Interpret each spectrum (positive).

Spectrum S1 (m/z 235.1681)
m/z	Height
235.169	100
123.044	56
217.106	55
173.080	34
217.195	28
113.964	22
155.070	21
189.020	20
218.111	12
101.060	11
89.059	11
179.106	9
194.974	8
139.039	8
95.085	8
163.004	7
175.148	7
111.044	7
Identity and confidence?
Ion formula probably C15H23O2+. Retention time: 431 s.

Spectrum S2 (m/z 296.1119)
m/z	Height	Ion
163.039	100	C9H7O3+
134.081	23	C5H12NO3+
149.023	14	C8H5O3+
123.044	6	C7H7O2+
158.053	4
157.050	4
275.840	3
227.998	3
224.158	3
83.106	3
73.064	3
Identity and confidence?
Ion formula probably C14H18NO6+. Retention time: 438 s.

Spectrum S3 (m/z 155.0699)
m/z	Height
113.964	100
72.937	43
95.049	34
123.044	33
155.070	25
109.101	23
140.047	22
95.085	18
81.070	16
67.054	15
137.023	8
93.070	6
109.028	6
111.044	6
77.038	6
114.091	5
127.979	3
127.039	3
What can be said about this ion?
Ion formula C8H11O3+; adduct and structure open. May be an in-source fragment. Retention time: 437 s.

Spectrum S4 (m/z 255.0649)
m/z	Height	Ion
255.064	100	precursor
144.081	88
227.070	73	C14H11O3+
123.044	52	C7H7O2+
113.964	36
237.055	28	C15H9O3+
209.060	28	C14H9O2+
181.064	10	C13H9O+
214.217	8
199.075	7	C13H11O2+
173.007	6
57.070	6
193.846	5
83.960	5
62.076	5
58.068	4
Which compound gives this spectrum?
Ion formula C15H11O4+; adduct and structure open. Retention time: 426 s.

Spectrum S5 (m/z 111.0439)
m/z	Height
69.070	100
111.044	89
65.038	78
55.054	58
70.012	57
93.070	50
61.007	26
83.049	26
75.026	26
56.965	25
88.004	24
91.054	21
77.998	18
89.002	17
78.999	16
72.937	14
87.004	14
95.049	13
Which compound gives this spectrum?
Precursor loses CO to 83.049, CH2O2 to 65.038. Fragments with one fitting formula: 95.049 C6H7O+, 65.038 C5H5+, 55.054 C4H7+. Retention time: 428 s.

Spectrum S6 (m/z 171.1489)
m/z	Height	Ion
171.149	100	precursor
89.071	60	C3H9N2O+
72.044	44	C3H6NO+
69.070	13	C5H9+
83.085	12	C6H11+
107.086	10	C8H11+
135.116	7
93.070	7	C7H9+
111.080	7	C7H11O+
55.054	4	C4H7+
125.096	4	C8H13O+
111.044	3
95.085	3	C7H11+
109.101	3	C8H13+
153.127	3
97.101	3	C7H13+
135.080	2
97.065	2
Best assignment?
Tentatively 3-Cyclohexyl-1,1-dimethylurea, CN(C)C(=O)NC1CCCCC1 or a related isomer (C9H18N2O, [M+H]+). Retention time: 420 s.
Chance of each structure for C9H18N2O [M+H]+: 3-Cyclohexyl-1,1-dimethylurea, CN(C)C(=O)NC1CCCCC1, p=0.30; not listed, p=0.70

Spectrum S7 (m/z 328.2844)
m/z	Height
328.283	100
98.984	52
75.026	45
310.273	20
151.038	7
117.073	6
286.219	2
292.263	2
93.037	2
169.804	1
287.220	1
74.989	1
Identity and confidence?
Ion formula probably C19H38NO3+. Retention time: 440 s.

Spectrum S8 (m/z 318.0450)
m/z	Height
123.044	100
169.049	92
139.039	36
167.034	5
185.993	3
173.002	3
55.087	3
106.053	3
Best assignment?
Not annotated. Retention time: 425 s.

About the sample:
Organisms in the study include: Aspergillaceae sp., Meruliaceae sp.
Instrument: Q Exactive Plus
Extract: 50/50 methanol/water
Material: unwetted wood shavings
Data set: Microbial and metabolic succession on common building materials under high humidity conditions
